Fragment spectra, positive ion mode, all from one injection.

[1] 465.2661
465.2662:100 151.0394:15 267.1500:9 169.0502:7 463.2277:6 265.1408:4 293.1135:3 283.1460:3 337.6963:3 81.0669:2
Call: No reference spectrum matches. No formula scored well. Eluted at 2.8 min.

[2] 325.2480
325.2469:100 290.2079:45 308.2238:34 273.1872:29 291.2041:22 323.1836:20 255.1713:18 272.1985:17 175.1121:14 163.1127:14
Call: Best ion formula, uncertain: C18H33N2O3+. This scan alone may not settle the call. Eluted at 3.8 min.

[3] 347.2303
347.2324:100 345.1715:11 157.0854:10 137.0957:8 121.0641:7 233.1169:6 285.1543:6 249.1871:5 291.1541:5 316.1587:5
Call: Best ion formula, uncertain: C18H32N2NaO3+. This ion alone may not settle the call. Eluted at 3.8 min.

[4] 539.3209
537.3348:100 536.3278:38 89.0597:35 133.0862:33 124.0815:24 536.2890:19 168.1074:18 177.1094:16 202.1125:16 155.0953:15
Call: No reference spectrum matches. No formula scored well. Low-mass fragments fit 133.0862 C6H13O3+, 89.0597 C4H9O2+. Eluted at 4.0 min.

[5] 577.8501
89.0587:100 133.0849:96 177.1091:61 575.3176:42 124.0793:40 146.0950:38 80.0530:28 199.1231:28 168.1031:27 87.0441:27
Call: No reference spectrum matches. No formula scored well. Low-mass fragments fit 87.0441 C4H7O2+. Eluted at 4.0 min.

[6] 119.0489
119.0495:100[C8H7O+ precursor] 91.0532:24[C7H7+ loss of CO] 78.9869:5
Call: Ion formula C8H7O+; adduct and structure open. This scan alone may not settle the call. Estimated probability 0.98. Eluted at 4.0 min.
Possible structures (probability): Phenylacetic acid, O=C(O)Cc1ccccc1 as [M+H-H2O]+ (0.27) | 2-methylbicyclo[4.1.0]hepta-1,3,5-trien-7-one, Cc1cccc2c(=O)c12 as [M+H]+ (0.05) | other (0.68)

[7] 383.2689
192.1388:100[C12H18NO+] 193.1409:14 119.0492:12[C8H7O+]
Call: Best ion formula, uncertain: C24H35N2O2+. This ion alone may not settle the call. Estimated probability 0.54. Eluted at 4.1 min.

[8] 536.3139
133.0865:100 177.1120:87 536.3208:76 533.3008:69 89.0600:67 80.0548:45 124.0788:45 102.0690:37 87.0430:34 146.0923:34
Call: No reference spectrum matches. No formula scored well. Low-mass fragments fit 146.0923 C5H12N3O2+, 89.0600 C4H9O2+. Eluted at 4.1 min.

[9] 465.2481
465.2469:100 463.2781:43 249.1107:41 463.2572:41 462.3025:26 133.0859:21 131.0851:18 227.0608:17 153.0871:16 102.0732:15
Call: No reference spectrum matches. No formula scored well. Low-mass fragments fit 133.0859 C6H13O3+, 131.0851 C10H11+. Eluted at 4.4 min.

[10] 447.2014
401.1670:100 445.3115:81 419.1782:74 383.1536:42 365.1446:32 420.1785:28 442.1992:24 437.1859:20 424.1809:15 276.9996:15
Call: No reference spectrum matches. No formula scored well. Eluted at 5.6 min.

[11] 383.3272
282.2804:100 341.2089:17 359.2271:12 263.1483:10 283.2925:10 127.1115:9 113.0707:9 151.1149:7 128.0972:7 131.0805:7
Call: Best ion formula, uncertain: C22H43N2O3+. Eluted at 5.8 min.

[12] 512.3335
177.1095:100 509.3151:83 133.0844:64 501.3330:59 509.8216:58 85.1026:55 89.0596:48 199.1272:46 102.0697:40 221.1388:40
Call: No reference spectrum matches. No formula scored well. Low-mass fragments fit 89.0596 C4H9O2+. Eluted at 6.0 min.

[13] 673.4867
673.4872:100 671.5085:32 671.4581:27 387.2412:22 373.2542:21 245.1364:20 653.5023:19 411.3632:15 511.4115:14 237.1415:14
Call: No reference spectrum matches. No formula scored well. Eluted at 8.5 min.

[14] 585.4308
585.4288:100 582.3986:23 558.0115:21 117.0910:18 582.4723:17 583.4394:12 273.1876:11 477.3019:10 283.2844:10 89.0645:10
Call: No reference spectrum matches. No formula scored well. Low-mass fragments fit 117.0910 C6H13O2+. Eluted at 8.6 min.

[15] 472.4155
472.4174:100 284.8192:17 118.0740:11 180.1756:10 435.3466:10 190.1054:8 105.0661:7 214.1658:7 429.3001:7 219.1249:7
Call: Ion formula C31H54NO2+; adduct and structure open. This ion alone may not settle the call. Eluted at 8.9 min.

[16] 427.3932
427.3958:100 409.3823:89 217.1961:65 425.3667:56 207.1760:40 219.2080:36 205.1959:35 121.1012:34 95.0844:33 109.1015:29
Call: Ion formula C30H51O+; adduct and structure open. Eluted at 9.1 min.

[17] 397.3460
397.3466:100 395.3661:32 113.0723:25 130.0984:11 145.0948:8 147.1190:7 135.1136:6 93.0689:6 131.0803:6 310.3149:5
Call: Best ion formula, uncertain: C28H45O+. This scan alone may not settle the call. Eluted at 9.2 min.

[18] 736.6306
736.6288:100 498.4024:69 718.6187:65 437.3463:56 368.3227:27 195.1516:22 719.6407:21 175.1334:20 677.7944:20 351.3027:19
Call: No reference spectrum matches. No formula scored well. Precursor loses H2O to 718.6187. Eluted at 9.3 min.

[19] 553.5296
282.2796:100[C18H36NO+] 553.5295:73[C34H69N2O3+ precursor] 536.5134:35 283.2854:27 343.3330:25[C20H43N2O2+] 551.6314:22 326.3052:19[C20H40NO2+] 550.6331:19 315.3045:17 264.2682:15[C18H34N+]
Call: Tentatively the lipid Cer 34:2;O2 (C34H65NO3, [M+NH4]+). This scan alone may not settle the call. Estimated probability 0.69. Eluted at 9.4 min.

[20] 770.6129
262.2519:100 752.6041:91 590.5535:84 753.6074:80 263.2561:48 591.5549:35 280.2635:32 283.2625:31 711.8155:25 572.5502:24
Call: Ion formula C44H84NO9+; adduct and structure open. This scan alone may not settle the call. Eluted at 9.4 min.

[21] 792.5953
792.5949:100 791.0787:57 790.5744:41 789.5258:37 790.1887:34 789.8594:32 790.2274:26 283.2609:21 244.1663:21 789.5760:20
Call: Best ion formula, uncertain: C44H83NNaO9+. This ion alone may not settle the call. Eluted at 9.4 min.

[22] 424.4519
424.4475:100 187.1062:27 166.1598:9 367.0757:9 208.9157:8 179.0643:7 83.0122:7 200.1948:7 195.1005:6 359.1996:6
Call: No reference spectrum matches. No formula scored well. Low-mass fragments fit 83.0122 C4H3O2+. Eluted at 9.8 min.

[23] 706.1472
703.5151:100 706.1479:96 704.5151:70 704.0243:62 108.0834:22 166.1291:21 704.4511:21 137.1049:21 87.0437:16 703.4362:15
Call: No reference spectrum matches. No formula scored well. Low-mass fragments fit 87.0437 C4H7O2+. Eluted at 9.9 min.
